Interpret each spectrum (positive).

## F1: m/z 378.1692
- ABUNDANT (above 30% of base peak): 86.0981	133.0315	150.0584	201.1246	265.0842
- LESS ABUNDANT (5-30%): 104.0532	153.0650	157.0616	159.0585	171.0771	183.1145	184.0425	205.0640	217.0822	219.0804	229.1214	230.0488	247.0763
Ion C15H28N3O6S+, likely [M+H]+ of C15H27N3O6S; structure open. Likely class: Polypeptides. Confidence 0.95. Observed at 2.7 min.
Annotated peaks: m/z 230.0488 C9H12NO4S+ loss of C6H16N2O2; m/z 229.1214 C13H15N3O+•; m/z 219.0804 C8H15N2O3S+ loss of C7H13NO3; m/z 217.0822 C8H13N2O5+ loss of C7H15NOS; m/z 201.1246 C9H17N2O3+ loss of C6H11NO3S; m/z 184.0425 C8H10NO2S+ loss of C7H18N2O4; m/z 171.0771 C7H11N2O3+; m/z 159.0585 C6H11N2OS+; m/z 157.0616 C6H9N2O3+; m/z 150.0584 C5H12NO2S+; m/z 133.0315 C5H9O2S+; m/z 104.0532 C4H10NS+
Candidates for C15H27N3O6S [M+H]+, with the chance of each: Ile-Asp-Met, CCC(C)C(N)C(=O)NC(CC(=O)O)C(=O)NC(CCSC)C(=O)O, p=50%; something else, p=50%

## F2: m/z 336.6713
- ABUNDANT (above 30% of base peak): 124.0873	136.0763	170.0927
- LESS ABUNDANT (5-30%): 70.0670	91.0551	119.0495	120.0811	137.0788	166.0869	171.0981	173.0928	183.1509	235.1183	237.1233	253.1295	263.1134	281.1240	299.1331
Low-mass fragments fit 136.0763 C8H10NO+, 124.0873 C6H10N3+, 120.0811 C8H10N+. Possible markers: 136.0763 (tyrosine immonium), 120.0811 (phenylalanine immonium). No formula scored well. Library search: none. Observed at 2.2 min.

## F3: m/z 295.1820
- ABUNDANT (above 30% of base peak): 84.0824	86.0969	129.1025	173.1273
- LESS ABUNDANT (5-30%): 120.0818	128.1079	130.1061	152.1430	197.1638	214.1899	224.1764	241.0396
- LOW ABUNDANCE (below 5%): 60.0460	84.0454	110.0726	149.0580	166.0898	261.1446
Low-mass fragments fit 128.1079 C7H14NO+, 86.0969 C5H12N+. Possible markers: 86.0969 (leucine or isoleucine immonium). No formula scored well. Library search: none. Observed at 2.9 min.

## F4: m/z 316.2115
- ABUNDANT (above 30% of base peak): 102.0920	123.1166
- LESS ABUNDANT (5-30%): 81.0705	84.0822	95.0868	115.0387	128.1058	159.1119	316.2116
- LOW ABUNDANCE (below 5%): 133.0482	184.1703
Ion C16H30NO5+, likely [M+H]+ of C16H29NO5; structure open. Likely class: Fatty Acyls. Confidence 0.90. Observed at 2.5 min.
Annotated peaks: m/z 316.2116 precursor; m/z 123.1166 C9H15+ loss of C7H15NO5; m/z 115.0387 C5H7O3+; m/z 102.0920 C5H12NO+; m/z 81.0705 C6H9+
Candidates for C16H29NO5 [M+H]+, with the chance of each: COC(=O)CCC(=O)OCCN1C(C)(C)CC(O)CC1(C)C, p=11%; CC1(C)CC(OC(=O)CCCC(=O)O)CC(C)(C)N1CCO (in silico), p=3%; COC(=O)CCC(=O)OC1CC(C)(C)N(CCO)C(C)(C)C1 (in silico), p=3%; something else, p=83%

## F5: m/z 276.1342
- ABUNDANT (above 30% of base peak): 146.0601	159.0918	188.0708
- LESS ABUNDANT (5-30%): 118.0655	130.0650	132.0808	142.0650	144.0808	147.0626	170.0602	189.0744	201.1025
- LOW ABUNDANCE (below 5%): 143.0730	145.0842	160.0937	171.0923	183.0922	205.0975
Likely Alanyl-tryptophan, CC(N)C(=O)NC(Cc1c[nH]c2ccccc12)C(=O)O or a close isomer (C14H17N3O3, [M+H]+). Likely class: Carboxylic acids and derivatives. Confidence 0.71. Observed at 2.0 min.
Annotated peaks: m/z 205.0975 C11H13N2O2+ loss of C3H5NO; m/z 201.1025 C12H13N2O+ loss of C2H5NO2; m/z 188.0708 C11H10NO2+ loss of C3H8N2O; m/z 170.0602 C11H8NO+ loss of C3H10N2O2; m/z 159.0918 C10H11N2+ loss of C4H7NO3; m/z 146.0601 C9H8NO+ loss of C5H10N2O2; m/z 144.0808 C10H10N+ loss of C4H8N2O3; m/z 142.0650 C10H8N+ loss of C4H10N2O3; m/z 132.0808 C9H10N+ loss of C5H8N2O3; m/z 130.0650 C9H8N+ loss of C5H10N2O3; m/z 118.0655 C8H8N+ loss of C6H10N2O3
Candidates for C14H17N3O3 [M+H]+, with the chance of each: Alanyl-tryptophan, CC(N)C(=O)NC(Cc1c[nH]c2ccccc12)C(=O)O, p=71%; something else, p=29%

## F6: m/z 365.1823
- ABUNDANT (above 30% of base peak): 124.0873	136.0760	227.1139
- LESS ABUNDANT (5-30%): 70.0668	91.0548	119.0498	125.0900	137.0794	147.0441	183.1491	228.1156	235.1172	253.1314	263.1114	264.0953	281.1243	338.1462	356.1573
Low-mass fragments fit 136.0760 C8H10NO+, 124.0873 C6H10N3+, 91.0548 C7H7+. Possible markers: 136.0760 (tyrosine immonium), 91.0548 (benzyl or tropylium). Candidate ion formulas, none certain: C17H25N4O5+ 0.22. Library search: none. Observed at 2.4 min.

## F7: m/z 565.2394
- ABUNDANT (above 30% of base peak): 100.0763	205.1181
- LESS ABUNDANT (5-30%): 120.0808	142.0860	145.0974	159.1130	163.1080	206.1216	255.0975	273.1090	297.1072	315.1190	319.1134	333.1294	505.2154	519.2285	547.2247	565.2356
Low-mass fragments fit 163.1080 C6H15N2O3+, 159.1130 C7H15N2O2+, 145.0974 C6H13N2O2+, 120.0808 C8H10N+, 100.0763 C5H10NO+. No formula scored well. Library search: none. Observed at 2.9 min.

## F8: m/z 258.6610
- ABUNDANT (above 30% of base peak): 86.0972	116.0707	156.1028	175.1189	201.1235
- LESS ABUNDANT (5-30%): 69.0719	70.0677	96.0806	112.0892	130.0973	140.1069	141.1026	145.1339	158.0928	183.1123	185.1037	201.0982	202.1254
No formula scored well. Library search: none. Observed at 2.0 min.

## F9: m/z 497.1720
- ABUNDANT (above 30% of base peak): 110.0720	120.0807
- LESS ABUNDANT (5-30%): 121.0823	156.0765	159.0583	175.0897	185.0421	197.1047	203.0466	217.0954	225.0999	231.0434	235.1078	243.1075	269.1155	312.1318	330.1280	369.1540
Low-mass fragments fit 156.0765 C6H10N3O2+, 120.0807 C8H10N+. Possible markers: 120.0807 (phenylalanine immonium). No formula scored well. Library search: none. Observed at 2.1 min.

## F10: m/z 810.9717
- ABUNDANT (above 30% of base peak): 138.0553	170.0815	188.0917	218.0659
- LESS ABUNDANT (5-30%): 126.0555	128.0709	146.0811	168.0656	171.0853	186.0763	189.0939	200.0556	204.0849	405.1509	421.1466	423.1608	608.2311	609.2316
Low-mass fragments fit 170.0815 C8H12NO3+, 168.0656 C8H10NO3+, 146.0811 C6H12NO3+, 138.0553 C7H8NO2+, 128.0709 C6H10NO2+, 126.0555 C6H8NO2+. No formula scored well. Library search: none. Observed at 2.9 min.

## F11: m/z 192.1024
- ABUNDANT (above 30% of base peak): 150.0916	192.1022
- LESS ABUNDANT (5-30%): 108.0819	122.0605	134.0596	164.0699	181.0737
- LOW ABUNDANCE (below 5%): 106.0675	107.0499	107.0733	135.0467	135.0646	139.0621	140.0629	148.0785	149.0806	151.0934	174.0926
Composition C11H14NO2+; not identified further. This scan alone may not settle the call. Confidence 0.93. Observed at 2.7 min.
Annotated peaks: m/z 192.1022 precursor; m/z 174.0926 C11H12NO+ loss of H2O; m/z 150.0916 C9H12NO+ loss of C2H2O; m/z 134.0596 C8H8NO+ loss of C3H6O; m/z 122.0605 C7H8NO+ loss of C4H6O; m/z 108.0819 C7H10N+ loss of C4H4O2; m/z 107.0733 C7H9N+•; m/z 107.0499 C7H7O+ loss of C4H7NO

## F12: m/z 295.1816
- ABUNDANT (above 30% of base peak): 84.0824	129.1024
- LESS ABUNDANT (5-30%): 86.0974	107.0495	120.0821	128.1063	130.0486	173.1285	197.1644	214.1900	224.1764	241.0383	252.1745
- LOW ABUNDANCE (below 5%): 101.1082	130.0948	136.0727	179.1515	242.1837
Low-mass fragments fit 107.0495 C7H7O+. No formula scored well. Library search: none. Observed at 2.8 min.

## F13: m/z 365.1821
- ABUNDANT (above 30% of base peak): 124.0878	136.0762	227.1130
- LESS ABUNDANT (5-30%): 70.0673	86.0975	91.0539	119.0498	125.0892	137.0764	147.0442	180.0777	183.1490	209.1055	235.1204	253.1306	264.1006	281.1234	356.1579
Low-mass fragments fit 136.0762 C8H10NO+, 91.0539 C7H7+. Possible markers: 136.0762 (tyrosine immonium), 91.0539 (benzyl or tropylium). No formula scored well. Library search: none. Observed at 2.3 min.

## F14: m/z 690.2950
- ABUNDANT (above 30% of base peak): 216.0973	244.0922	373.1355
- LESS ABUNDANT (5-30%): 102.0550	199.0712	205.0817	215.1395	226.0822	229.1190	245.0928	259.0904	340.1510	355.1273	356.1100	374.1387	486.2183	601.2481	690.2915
Ion C27H44N7O14+, likely [M+H]+ of C27H43N7O14; structure open. Confidence 0.89. Observed at 2.1 min.
Annotated peaks: m/z 690.2915 precursor; m/z 601.2481 C24H37N6O12+ loss of C3H7NO2; m/z 340.1510 C15H22N3O6+; m/z 244.0922 C7H12N6O4+•; m/z 229.1190 C10H17N2O4+; m/z 226.0822 C9H12N3O4+; m/z 216.0973 C6H12N6O3+•; m/z 215.1395 C10H19N2O3+; m/z 205.0817 C7H13N2O5+; m/z 199.0712 C8H11N2O4+; m/z 102.0550 C4H8NO2+

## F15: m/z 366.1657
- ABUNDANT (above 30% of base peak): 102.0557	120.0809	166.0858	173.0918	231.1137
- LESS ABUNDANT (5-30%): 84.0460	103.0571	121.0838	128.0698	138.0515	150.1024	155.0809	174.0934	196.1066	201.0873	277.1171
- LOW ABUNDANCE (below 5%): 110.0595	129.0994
[M+H]+ of C17H23N3O6; a weak lead is Glu-Ala-Phe, CC(NC(=O)C(N)CCC(=O)O)C(=O)NC(Cc1ccccc1)C(=O)O or something close to it. Confidence 0.53. Observed at 1.8 min.
Annotated peaks: m/z 231.1137 C13H15N2O2+ loss of C4H9NO4; m/z 201.0873 C8H13N2O4+ loss of C9H11NO2; m/z 173.0918 C7H13N2O3+ loss of C10H11NO3; m/z 166.0858 C9H12NO2+; m/z 150.1024 C8H12N3+; m/z 120.0809 C8H10N+; m/z 110.0595 C6H8NO+; m/z 102.0557 C4H8NO2+
Candidates for C17H23N3O6 [M+H]+, with the chance of each: Glu-Ala-Phe, CC(NC(=O)C(N)CCC(=O)O)C(=O)NC(Cc1ccccc1)C(=O)O, p=19%; Ala-Glu-Phe, CC(N)C(=O)NC(CCC(=O)O)C(=O)NC(Cc1ccccc1)C(=O)O, p=9%; something else, p=72%

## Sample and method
Source given for the study: food metagenome
Acquired on: maXis
Preparation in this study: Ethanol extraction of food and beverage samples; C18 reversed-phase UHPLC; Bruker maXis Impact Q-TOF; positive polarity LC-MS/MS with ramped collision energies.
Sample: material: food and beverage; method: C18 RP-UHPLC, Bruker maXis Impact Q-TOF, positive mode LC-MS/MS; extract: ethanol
Dataset: Global Foodomics dataset 3500
